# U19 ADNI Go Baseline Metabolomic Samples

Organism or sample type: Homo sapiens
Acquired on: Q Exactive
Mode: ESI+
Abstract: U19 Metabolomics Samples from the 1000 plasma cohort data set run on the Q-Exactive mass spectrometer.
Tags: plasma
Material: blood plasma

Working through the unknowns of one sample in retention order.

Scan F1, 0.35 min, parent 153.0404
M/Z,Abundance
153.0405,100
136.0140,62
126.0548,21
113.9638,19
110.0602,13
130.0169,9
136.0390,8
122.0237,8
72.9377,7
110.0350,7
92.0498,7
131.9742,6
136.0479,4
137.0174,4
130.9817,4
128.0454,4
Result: Likely formula C5H4N4O2 ([M+H]+, ion C5H5N4O2+).

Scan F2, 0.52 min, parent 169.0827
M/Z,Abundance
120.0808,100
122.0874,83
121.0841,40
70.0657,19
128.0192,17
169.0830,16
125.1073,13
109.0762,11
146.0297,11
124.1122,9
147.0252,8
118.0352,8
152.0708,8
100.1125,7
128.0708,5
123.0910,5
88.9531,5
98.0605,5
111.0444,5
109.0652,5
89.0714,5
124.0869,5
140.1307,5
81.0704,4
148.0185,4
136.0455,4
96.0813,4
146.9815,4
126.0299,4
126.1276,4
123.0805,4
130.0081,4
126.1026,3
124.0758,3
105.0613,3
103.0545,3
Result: Not annotated.

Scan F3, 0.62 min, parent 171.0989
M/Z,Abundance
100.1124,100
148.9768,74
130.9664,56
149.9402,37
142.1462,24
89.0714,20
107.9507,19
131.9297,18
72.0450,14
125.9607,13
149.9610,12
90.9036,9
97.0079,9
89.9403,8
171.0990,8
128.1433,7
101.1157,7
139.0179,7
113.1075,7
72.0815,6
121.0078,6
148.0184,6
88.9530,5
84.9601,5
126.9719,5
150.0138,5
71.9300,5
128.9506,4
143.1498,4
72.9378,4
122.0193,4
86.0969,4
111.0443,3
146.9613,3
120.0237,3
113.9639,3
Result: Fragments with one fitting formula: 113.1075 C6H13N2+.
